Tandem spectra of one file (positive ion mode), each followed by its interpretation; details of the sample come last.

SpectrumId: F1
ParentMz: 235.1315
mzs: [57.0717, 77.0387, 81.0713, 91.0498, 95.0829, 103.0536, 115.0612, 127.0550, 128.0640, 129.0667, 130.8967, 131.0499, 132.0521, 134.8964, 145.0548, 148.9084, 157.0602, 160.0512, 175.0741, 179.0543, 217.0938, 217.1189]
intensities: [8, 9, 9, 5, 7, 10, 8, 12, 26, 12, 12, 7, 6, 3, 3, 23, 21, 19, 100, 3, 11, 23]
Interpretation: Ion formula probably C14H19O3+. This spectrum alone may not be enough to confirm it. Retention time: 844 s.

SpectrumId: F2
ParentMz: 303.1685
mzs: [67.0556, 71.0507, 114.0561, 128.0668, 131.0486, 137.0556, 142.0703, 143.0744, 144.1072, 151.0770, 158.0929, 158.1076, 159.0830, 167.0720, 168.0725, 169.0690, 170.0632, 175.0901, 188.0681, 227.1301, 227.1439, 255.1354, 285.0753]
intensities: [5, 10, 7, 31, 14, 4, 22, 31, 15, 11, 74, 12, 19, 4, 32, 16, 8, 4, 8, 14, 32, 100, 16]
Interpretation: Small ions: 114.0561 C5H8NO2+, 67.0556 C5H7+. Retention time: 842 s.

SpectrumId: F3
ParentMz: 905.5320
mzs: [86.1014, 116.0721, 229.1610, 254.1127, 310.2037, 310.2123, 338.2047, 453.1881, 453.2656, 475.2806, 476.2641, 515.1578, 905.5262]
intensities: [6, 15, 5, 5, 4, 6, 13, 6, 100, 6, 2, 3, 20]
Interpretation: Ion C44H73N8O12+, likely [2M+H]+ of C22H36N4O6; structure open. Another ion of the same compound would help confirm this. Retention time: 844 s.
Peak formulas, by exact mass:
  905.5262: C44H73N8O12+ (precursor)
  338.2047: C12H28N5O6+
  310.2123: C16H28N3O3+

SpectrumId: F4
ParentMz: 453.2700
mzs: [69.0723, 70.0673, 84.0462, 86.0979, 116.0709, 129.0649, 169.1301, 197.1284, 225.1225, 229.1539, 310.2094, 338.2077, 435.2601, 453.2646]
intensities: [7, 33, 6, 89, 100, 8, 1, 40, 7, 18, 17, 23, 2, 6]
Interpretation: Ion C22H37N4O6+, likely [M+H]+ of C22H36N4O6; structure open. Retention time: 843 s.
Peak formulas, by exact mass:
  338.2077: C17H28N3O4+
  229.1539: C11H21N2O3+
  225.1225: C11H17N2O3+
  197.1284: C10H17N2O2+
  116.0709: C5H10NO2+

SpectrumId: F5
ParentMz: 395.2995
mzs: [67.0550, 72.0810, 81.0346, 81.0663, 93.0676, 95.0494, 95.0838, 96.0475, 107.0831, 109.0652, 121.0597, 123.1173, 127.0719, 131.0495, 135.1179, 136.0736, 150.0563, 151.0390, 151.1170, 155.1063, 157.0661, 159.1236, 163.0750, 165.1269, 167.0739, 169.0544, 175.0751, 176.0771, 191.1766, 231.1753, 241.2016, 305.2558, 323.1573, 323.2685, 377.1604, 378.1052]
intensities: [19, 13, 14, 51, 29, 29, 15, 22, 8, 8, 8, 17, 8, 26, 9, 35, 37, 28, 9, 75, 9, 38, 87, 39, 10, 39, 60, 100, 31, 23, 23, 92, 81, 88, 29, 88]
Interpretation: Small ions: 159.1236 C6H15N4O+, 135.1179 C10H15+, 123.1173 C9H15+, 81.0346 C5H5O+, 72.0810 C4H10N+, 67.0550 C5H7+. Retention time: 843 s.

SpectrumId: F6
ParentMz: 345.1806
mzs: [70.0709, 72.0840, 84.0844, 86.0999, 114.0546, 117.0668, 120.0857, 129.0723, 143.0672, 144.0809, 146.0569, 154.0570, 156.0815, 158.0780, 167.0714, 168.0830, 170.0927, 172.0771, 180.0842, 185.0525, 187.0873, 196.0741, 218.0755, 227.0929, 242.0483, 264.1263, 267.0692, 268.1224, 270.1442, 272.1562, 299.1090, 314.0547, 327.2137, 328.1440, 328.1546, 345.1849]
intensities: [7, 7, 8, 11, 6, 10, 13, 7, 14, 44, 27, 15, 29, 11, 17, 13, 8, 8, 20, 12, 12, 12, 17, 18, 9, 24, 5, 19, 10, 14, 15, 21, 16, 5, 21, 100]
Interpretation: Precursor loses NH3 to 328.1546. Small ions: 156.0815 C11H10N+, 144.0809 C10H10N+, 114.0546 C5H8NO2+. Retention time: 845 s.

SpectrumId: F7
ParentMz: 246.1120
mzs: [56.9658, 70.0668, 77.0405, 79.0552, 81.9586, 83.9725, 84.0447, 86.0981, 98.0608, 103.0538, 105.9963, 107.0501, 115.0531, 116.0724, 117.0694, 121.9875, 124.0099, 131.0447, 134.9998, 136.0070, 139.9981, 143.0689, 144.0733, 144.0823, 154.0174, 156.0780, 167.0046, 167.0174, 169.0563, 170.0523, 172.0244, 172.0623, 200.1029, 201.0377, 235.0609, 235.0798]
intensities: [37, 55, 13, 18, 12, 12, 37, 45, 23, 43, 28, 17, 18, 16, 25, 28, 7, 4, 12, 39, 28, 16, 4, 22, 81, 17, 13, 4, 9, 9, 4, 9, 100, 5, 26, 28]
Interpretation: Ion formula probably C14H16NO3+. This scan alone may not settle the call. Some main peaks are unassigned, so the spectrum may be mixed. Retention time: 843 s.

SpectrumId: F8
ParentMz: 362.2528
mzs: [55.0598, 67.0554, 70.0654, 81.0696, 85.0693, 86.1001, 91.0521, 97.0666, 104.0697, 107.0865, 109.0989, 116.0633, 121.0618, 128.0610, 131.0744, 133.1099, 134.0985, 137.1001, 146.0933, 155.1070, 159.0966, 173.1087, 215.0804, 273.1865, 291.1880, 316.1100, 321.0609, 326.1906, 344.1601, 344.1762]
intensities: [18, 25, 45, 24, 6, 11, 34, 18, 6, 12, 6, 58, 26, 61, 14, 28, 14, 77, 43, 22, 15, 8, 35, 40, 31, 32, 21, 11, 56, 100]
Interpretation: Small ions: 107.0865 C8H11+, 104.0697 C4H10NO2+, 81.0696 C6H9+, 70.0654 C4H8N+, 67.0554 C5H7+. Retention time: 844 s.

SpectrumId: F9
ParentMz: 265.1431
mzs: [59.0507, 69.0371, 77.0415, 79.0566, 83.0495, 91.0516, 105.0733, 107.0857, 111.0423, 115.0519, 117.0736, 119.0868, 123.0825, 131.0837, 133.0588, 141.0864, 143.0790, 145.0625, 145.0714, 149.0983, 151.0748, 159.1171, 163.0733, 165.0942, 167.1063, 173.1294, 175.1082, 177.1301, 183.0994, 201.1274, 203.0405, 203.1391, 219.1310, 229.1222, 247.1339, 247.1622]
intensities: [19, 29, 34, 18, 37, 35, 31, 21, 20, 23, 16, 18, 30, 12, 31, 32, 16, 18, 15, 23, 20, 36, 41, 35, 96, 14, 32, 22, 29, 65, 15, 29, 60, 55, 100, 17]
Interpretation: Ion C15H21O4+, likely [M+H]+ of C15H20O4; structure open. Some main peaks are unassigned, so the spectrum may be mixed. Retention time: 842 s.

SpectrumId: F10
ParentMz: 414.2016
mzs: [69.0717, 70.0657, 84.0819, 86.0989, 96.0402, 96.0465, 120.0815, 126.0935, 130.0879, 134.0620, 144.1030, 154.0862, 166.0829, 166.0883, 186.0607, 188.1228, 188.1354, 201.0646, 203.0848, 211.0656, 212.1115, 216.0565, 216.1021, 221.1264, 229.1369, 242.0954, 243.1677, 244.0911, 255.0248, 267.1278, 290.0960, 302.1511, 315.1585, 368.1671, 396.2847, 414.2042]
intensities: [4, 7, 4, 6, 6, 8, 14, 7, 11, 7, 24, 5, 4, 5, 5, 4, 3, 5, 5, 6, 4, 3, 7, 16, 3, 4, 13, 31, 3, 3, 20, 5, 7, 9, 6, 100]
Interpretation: Small ions: 144.1030 C7H14NO2+, 120.0815 C8H10N+, 84.0819 C5H10N+, 70.0657 C4H8N+. Retention time: 842 s.

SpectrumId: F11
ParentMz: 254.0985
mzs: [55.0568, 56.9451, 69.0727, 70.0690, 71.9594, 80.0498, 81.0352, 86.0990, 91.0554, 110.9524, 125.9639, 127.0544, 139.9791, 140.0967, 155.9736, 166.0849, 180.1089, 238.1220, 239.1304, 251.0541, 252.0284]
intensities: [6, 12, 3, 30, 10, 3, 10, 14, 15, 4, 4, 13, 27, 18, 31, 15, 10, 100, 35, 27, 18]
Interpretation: Small ions: 127.0544 C10H7+, 91.0554 C7H7+. Retention time: 843 s.

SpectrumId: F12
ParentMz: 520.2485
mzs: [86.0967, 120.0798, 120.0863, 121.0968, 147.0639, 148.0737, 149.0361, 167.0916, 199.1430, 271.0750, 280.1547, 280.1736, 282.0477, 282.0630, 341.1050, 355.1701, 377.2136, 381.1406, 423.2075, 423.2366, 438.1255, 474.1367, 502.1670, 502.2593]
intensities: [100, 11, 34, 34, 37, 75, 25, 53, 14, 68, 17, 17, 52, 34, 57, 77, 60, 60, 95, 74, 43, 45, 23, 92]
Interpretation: Small ions: 121.0968 C4H13N2O2+, 86.0967 C5H12N+. Retention time: 844 s.

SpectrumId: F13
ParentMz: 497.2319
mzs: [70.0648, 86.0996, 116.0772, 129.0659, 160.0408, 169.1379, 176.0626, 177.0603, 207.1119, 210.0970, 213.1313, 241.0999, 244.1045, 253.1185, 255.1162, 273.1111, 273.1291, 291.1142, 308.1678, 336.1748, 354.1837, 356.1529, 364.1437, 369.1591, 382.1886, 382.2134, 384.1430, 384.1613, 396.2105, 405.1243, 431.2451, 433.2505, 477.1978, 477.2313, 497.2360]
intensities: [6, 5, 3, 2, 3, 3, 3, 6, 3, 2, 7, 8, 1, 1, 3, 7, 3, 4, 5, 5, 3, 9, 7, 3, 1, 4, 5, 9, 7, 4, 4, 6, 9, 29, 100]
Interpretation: Small ions: 129.0659 C5H9N2O2+, 70.0648 C4H8N+. Retention time: 843 s.

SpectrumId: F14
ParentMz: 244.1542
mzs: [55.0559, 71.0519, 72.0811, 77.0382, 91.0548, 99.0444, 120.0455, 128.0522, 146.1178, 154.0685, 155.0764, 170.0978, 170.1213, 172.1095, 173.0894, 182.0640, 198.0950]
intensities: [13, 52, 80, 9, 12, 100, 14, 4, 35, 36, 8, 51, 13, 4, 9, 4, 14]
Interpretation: Ion formula probably C12H22NO4+. Retention time: 845 s.
Peak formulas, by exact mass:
  146.1178: C7H16NO2+
  120.0455: C7H6NO+
  99.0444: C5H7O2+
  91.0548: C7H7+
  77.0382: C6H5+
  72.0811: C4H10N+

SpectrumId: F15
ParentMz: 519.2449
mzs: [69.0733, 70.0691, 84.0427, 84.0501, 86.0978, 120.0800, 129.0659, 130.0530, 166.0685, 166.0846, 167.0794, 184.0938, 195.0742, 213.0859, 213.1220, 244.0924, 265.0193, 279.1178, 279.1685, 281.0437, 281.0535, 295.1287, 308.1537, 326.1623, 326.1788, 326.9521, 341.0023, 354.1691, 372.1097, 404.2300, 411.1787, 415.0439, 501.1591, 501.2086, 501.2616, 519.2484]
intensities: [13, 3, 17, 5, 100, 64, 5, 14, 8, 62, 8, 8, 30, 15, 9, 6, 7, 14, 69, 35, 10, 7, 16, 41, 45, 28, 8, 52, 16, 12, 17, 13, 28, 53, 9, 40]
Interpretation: Ion formula probably C25H35N4O8+. Retention time: 843 s.
Peak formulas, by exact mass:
  519.2484: C25H35N4O8+ (precursor)
  501.2086: C25H31N3O8+•
  372.1097: C19H18NO7+
  326.1623: C16H24NO6+
  308.1537: C19H20N2O2+•
  295.1287: C14H19N2O5+
  281.0535: C10H9N4O6+
  265.0193: C9H5N4O6+
  244.0924: C9H14N3O5+
  184.0938: C4H14N3O5+
  130.0530: C8H6N2+•
  129.0659: C5H9N2O2+
  120.0800: C8H10N+
  86.0978: C5H12N+
Structure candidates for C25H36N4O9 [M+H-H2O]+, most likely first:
  CCC(C)C(N)C(=O)NC(CCC(=O)O)C(=O)NC(CCC(=O)O)C(=O)NC(Cc1ccccc1)C(=O)O 0.13
  none of these 0.87

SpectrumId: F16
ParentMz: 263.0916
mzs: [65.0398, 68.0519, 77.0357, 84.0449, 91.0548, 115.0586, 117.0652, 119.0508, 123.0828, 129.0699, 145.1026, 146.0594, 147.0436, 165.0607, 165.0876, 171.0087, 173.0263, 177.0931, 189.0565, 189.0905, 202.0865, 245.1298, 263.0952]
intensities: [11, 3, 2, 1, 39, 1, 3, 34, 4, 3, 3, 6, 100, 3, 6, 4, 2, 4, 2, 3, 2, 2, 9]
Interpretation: Small ions: 91.0548 C7H7+, 65.0398 C5H5+. Retention time: 845 s.

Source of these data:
Source given for the study: vinegar
MS platform: Agilent 5977B,  TripleTOF5600
Material: commercial vinegar
Data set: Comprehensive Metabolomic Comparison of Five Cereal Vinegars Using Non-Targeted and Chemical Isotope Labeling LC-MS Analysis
Keywords: GC-MS, LC-MS
Accession: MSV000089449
